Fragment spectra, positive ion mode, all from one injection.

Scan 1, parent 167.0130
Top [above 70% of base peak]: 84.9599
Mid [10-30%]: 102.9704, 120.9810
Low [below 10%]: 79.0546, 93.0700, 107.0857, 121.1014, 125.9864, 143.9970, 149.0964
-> Likely inorganic or metal-containing ion. Eluted at 6.6 min.

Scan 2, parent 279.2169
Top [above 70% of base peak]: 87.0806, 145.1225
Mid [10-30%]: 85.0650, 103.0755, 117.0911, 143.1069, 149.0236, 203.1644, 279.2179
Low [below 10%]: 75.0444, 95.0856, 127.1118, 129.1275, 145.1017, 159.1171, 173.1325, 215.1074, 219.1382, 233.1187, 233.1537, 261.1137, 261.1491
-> Tentatively CCOCC(C)OCC(C)OCC(C)OCC(C)O or a related isomer (C14H30O5, [M+H]+). Eluted at 6.6 min.
Peak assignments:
75.0444 C3H7O2+
85.0650 C5H9O+
87.0806 C5H11O+
95.0856 C7H11+
103.0755 C5H11O2+
117.0911 C6H13O2+
127.1118 C8H15O+
129.1275 C8H17O+
143.1069 C8H15O2+
145.1017 C11H13+
145.1225 C8H17O2+
203.1644 C11H23O3+ loss of C3H8O2
279.2179 C14H31O5+ (precursor)
Ranked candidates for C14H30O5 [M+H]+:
CCOCC(C)OCC(C)OCC(C)OCC(C)O, p=0.37
2-[2-[2-(2-ethoxypropoxy)propoxy]propoxy]propan-1-ol, CCOC(C)COC(C)COC(C)COC(C)CO, p=0.11
other, p=0.52

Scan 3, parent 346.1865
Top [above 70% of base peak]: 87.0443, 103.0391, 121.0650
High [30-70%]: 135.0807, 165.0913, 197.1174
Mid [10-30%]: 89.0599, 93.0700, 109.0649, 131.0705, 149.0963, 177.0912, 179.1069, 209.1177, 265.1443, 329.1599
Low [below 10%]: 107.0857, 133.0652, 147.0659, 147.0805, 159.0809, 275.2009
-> Tentatively O=C(O)COCCOCCOCCOCCOc1ccccc1 or a related isomer (C16H24O7, [M+NH4]+). Eluted at 6.6 min.
Peak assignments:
87.0443 C4H7O2+
89.0599 C4H9O2+
93.0700 C7H9+
103.0391 C4H7O3+
107.0857 C8H11+
109.0649 C7H9O+
121.0650 C8H9O+
131.0705 C6H11O3+
133.0652 C9H9O+
135.0807 C9H11O+
147.0659 C6H11O4+
147.0805 C10H11O+
149.0963 C10H13O+
159.0809 C11H11O+
165.0913 C10H13O2+
177.0912 C11H13O2+
179.1069 C11H15O2+
197.1174 C11H17O3+
209.1177 C12H17O3+
265.1443 C15H21O4+ loss of CH7NO3
329.1599 C16H25O7+ loss of NH3
Ranked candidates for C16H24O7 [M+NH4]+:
O=C(O)COCCOCCOCCOCCOc1ccccc1, p=0.22
other, p=0.78

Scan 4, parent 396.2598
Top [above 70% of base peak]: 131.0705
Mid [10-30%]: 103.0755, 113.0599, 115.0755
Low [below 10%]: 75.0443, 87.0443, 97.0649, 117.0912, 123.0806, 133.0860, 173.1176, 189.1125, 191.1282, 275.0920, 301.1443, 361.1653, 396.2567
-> Best ion formula, uncertain: C18H38NO8+. Eluted at 6.6 min.
Peak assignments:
97.0649 C6H9O+
103.0755 C5H11O2+
113.0599 C6H9O2+
115.0755 C6H11O2+
131.0705 C6H11O3+
189.1125 C9H17O4+
396.2567 C18H38NO8+ (precursor)

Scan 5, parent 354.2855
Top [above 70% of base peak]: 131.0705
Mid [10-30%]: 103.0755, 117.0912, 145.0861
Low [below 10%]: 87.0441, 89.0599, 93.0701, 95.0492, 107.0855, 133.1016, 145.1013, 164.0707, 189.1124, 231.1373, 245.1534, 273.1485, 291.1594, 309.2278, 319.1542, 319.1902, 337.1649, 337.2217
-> Best ion formula, uncertain: C17H40NO6+. This spectrum alone may not be enough to confirm it. Eluted at 6.7 min.
Peak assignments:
87.0441 C4H7O2+
89.0599 C4H9O2+
93.0701 C7H9+
95.0492 C6H7O+
103.0755 C5H11O2+
107.0855 C8H11+
117.0912 C6H13O2+
131.0705 C6H11O3+
133.1016 C10H13+
145.0861 C7H13O3+
145.1013 C11H13+
189.1124 C9H17O4+
309.2278 C15H33O6+ loss of C2H7N

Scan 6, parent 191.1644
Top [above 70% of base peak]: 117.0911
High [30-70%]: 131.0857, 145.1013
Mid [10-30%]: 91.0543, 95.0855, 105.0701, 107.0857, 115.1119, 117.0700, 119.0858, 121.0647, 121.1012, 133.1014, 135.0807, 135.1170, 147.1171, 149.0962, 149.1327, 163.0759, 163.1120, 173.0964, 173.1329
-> C10H23O3+; most likely C10H22O3 as [M+H]+. No structure assigned. Eluted at 6.7 min.

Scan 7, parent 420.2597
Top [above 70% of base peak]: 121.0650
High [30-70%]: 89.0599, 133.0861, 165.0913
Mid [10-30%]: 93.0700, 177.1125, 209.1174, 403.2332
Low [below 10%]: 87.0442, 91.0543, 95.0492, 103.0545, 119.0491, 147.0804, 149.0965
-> Likely OCCOCCOCCOCCOCCOCCOCCOc1ccccc1 (C20H34O8, [M+NH4]+). Eluted at 6.7 min.
Peak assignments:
87.0442 C4H7O2+
89.0599 C4H9O2+ (*CCOCCO)
91.0543 C7H7+
93.0700 C7H9+
95.0492 C6H7O+ (*Oc1ccccc1)
121.0650 C8H9O+ (*CCOc1ccccc1)
133.0861 C6H13O3+ (*CCOCCOCCO)
147.0804 C10H11O+
165.0913 C10H13O2+ (*CCOCCOc1ccccc1)
177.1125 C8H17O4+ (*CCOCCOCCOCCO)
209.1174 C12H17O3+ (*CCOCCOCCOc1ccccc1)
403.2332 C20H35O8+ loss of NH3
Ranked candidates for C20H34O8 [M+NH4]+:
OCCOCCOCCOCCOCCOCCOCCOc1ccccc1, p=0.78
other, p=0.22

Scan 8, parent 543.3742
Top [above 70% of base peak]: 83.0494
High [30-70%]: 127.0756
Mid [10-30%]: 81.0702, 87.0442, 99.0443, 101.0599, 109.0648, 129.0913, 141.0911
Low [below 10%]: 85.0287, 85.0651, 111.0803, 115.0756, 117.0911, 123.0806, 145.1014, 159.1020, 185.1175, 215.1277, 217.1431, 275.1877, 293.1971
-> Best ion formula, uncertain: C26H55O11+. Eluted at 6.7 min.
Peak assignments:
81.0702 C6H9+
83.0494 C5H7O+
85.0651 C5H9O+
87.0442 C4H7O2+
99.0443 C5H7O2+
101.0599 C5H9O2+
109.0648 C7H9O+
111.0803 C7H11O+
115.0756 C6H11O2+
117.0911 C6H13O2+
123.0806 C8H11O+
127.0756 C7H11O2+
129.0913 C7H13O2+
141.0911 C8H13O2+
145.1014 C11H13+
159.1020 C8H15O3+
185.1175 C10H17O3+
215.1277 C11H19O4+
217.1431 C11H21O4+

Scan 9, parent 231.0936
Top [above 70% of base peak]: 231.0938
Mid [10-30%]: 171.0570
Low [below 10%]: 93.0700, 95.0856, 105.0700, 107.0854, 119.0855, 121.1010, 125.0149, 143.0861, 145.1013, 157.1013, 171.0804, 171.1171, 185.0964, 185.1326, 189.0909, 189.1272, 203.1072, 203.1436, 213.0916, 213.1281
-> Best ion formula, uncertain: C14H16OP+. A better scan would help confirm this. Eluted at 6.7 min.

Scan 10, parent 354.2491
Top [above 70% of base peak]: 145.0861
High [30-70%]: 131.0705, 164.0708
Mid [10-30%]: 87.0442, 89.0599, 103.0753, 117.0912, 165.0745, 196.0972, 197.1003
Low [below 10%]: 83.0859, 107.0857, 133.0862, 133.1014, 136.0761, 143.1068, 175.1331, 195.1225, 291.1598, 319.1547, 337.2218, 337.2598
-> Best ion formula, uncertain: C16H36NO7+. Eluted at 6.7 min.
Peak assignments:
83.0859 C6H11+
87.0442 C4H7O2+
89.0599 C4H9O2+
103.0753 C5H11O2+
107.0857 C8H11+
117.0912 C6H13O2+
131.0705 C6H11O3+
133.0862 C6H13O3+
133.1014 C10H13+
143.1068 C8H15O2+
145.0861 C7H13O3+
164.0708 C9H10NO2+
175.1331 C9H19O3+
195.1225 C8H19O5+
337.2218 C16H33O7+ loss of NH3

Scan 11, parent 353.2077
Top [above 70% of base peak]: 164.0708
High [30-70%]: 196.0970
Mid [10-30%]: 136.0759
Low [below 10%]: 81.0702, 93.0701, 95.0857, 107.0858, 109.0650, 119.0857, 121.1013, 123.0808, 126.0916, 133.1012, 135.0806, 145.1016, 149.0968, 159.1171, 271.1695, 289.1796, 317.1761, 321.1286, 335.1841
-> Best ion formula, uncertain: C18H29N2O5+. Eluted at 6.7 min.
Peak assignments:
121.1013 C9H13+
136.0759 C8H10NO+
164.0708 C9H10NO2+
196.0970 C10H14NO3+

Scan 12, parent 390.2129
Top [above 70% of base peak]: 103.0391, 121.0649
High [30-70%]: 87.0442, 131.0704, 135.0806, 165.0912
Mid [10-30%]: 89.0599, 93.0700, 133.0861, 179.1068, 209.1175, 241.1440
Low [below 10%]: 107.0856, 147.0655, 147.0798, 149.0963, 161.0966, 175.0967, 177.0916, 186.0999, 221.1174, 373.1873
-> [M+NH4]+ of C18H28O8; best candidate, uncertain: O=C(O)COCCOCCOCCOCCOCCOc1ccccc1. Eluted at 6.8 min.
Peak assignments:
87.0442 C4H7O2+
89.0599 C4H9O2+
93.0700 C7H9+
103.0391 C4H7O3+
107.0856 C8H11+
121.0649 C8H9O+
131.0704 C6H11O3+
133.0861 C6H13O3+
135.0806 C9H11O+
147.0655 C6H11O4+
147.0798 C10H11O+
149.0963 C10H13O+
161.0966 C11H13O+
165.0912 C10H13O2+
175.0967 C8H15O4+
177.0916 C11H13O2+
179.1068 C11H15O2+
209.1175 C12H17O3+
241.1440 C13H21O4+
373.1873 C18H29O8+ loss of NH3
Ranked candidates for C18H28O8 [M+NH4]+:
O=C(O)COCCOCCOCCOCCOCCOc1ccccc1, p=0.53
other, p=0.47

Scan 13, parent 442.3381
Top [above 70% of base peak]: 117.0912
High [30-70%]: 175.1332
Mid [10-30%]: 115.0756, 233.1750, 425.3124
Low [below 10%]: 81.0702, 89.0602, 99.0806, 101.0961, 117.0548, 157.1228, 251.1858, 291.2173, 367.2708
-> [M+NH4]+ of C21H44O8; best candidate, uncertain: PPG (7), CC(O)COC(C)COC(C)COC(C)COC(C)COC(C)COC(C)CO. Eluted at 6.8 min.
Peak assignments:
99.0806 C6H11O+
101.0961 C6H13O+
115.0756 C6H11O2+
117.0548 C5H9O3+
117.0912 C6H13O2+
175.1332 C9H19O3+
233.1750 C12H25O4+
425.3124 C21H45O8+ loss of NH3
Ranked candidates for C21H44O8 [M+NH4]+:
PPG (7), CC(O)COC(C)COC(C)COC(C)COC(C)COC(C)COC(C)CO, p=0.66
CC(O)COCC(C)OCC(C)OCC(C)OCC(C)OCC(C)OCC(C)O, p=0.04
other, p=0.30

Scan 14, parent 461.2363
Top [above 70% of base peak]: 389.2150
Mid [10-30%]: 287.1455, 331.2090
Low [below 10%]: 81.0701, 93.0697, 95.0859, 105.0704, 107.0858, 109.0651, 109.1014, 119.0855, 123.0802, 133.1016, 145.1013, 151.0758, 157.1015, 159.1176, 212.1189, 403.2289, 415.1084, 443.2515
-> Formula: undetermined. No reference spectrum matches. Eluted at 6.8 min.

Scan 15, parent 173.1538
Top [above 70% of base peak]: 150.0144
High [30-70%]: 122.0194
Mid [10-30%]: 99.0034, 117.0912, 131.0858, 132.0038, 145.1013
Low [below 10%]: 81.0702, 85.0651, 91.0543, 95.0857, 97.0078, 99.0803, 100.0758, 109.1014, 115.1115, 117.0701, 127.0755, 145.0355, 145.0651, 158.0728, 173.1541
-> C10H21O2+; most likely C10H20O2 as [M+H]+. No structure assigned. Much of the strong signal is not assigned to this ion. Eluted at 6.9 min.

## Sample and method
Source given for the study: environmental samples
Mass spectrometer: Q Exactive
Material: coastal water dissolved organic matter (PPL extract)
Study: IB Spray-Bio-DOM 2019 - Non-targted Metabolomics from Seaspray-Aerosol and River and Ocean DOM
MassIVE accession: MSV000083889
